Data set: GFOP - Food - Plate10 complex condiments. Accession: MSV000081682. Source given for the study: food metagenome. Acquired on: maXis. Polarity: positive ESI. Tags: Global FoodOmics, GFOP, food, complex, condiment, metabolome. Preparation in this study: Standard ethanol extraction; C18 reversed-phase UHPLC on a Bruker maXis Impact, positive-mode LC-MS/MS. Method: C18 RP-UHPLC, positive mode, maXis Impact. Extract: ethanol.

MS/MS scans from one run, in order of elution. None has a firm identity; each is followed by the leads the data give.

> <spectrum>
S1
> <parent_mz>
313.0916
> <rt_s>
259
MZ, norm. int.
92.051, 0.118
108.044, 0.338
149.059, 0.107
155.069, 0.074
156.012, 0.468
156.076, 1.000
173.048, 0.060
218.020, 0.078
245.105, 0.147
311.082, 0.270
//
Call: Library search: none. Formula: undetermined. By mass alone: 156.076 C6H10N3O2+, 108.044 C6H6NO+.

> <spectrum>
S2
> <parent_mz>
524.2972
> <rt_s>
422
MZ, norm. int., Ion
98.984, 0.061, H4O4P+
155.011, 0.157, C3H8O5P+
173.022, 0.224, 
184.072, 0.490, C5H15NO4P+
185.075, 0.076, 
339.238, 0.080, 
339.290, 1.000, C21H39O3+
340.292, 0.309, 
352.285, 0.188, C21H38NO3+
353.287, 0.070, 
//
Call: A weak lead: LPS 18:1, C24H46NO9P, [M+H]+.

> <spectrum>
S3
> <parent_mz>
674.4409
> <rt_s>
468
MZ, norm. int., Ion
184.073, 1.000, C5H15NO4P+
185.075, 0.106, 
674.442, 0.123, C35H65NO9P+ precursor
//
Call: Ion formula probably C35H65NO9P+. Class: Glycerophospholipids.

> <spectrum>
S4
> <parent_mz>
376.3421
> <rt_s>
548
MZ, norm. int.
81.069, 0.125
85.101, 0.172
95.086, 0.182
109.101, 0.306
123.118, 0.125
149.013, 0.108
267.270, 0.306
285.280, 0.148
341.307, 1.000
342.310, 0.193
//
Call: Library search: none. Formula: undetermined. By mass alone: 123.118 C9H15+, 109.101 C8H13+, 95.086 C7H11+, 85.101 C6H13+.

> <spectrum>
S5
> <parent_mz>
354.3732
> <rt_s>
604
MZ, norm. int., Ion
131.127, 0.020, 
144.141, 0.044, 
284.296, 0.344, C18H38NO+ loss of C5H10
285.299, 0.086, 
354.374, 1.000, C23H48NO+ precursor
//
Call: Ion C23H48NO+, likely [M+H]+ of C23H47NO; structure open.
Possible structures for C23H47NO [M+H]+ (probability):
amylamine-C18:0, CCCCCCCCCCCCCCCCCC(=O)NCCCCC, p=0.23
N-(3-methylbutyl)octadecanamide, CCCCCCCCCCCCCCCCCC(=O)NCCC(C)C, p=0.07
N-pentan-3-yloctadecanamide, CCCCCCCCCCCCCCCCCC(=O)NC(CC)CC, p=0.04
none of these, p=0.66

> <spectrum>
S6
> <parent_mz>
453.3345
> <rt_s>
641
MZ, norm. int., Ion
187.036, 1.000, C9H8NaO3+
188.040, 0.108, 
205.048, 0.062, 
453.334, 0.148, C28H46NaO3+ precursor
//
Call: Ion formula probably C28H46NaO3+.
Possible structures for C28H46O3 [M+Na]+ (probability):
Cc1c(O)cc2c(c1C=O)OC(C)(CCCC(C)CCCC(C)CCCC(C)C)CC2, p=0.11
Cc1cc(O)c(C=O)c2c1OC(C)(CCCC(C)CCCC(C)CCCC(C)C)CC2, p=0.10
CC(=O)c1c(O)ccc2c1OC(C)(CCCC(C)CCCC(C)CCCC(C)C)CC2, p=0.06
CC(=O)c1cc2c(cc1O)OC(C)(CCCC(C)CCCC(C)CCCC(C)C)CC2, p=0.04
none of these, p=0.69

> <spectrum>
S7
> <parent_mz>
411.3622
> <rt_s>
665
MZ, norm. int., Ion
83.085, 0.442, C6H11+
97.066, 0.261, 
107.086, 0.144, C8H11+
109.064, 0.636, C7H9O+
161.096, 0.180, C11H13O+
163.152, 0.138, 
177.162, 0.153, 
186.186, 0.141, 
242.245, 0.193, 
411.362, 1.000, C29H47O+ precursor
//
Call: Ion formula probably C29H47O+.
Possible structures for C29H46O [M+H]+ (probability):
CCC(=CCC(C)C)C(C)C1CCC2C3CCC4=CC(=O)CCC4(C)C3CCC12C, p=0.13
Stigmasta-4,22-dien-3-one, CCC(C=CC(C)C1CCC2C3CCC4=CC(=O)CCC4(C)C3CCC12C)C(C)C, p=0.12
C=C(CCC(C)C1CCC2C3CCC4=CC(=O)CCC4(C)C3CCC12C)C(C)(C)C, p=0.07
C=C(C)C(C)(C)CCC(C)C1CCC2C3CCC4=CC(=O)CCC4(C)C3CCC12C, p=0.05
CC=C(CCC(C)C1CCC2C3CCC4=CC(=O)CCC4(C)C3CCC12C)C(C)C, p=0.03
none of these, p=0.60

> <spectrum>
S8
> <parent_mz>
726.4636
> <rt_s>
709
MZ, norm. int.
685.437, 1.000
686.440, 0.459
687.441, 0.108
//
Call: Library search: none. Formula: undetermined.
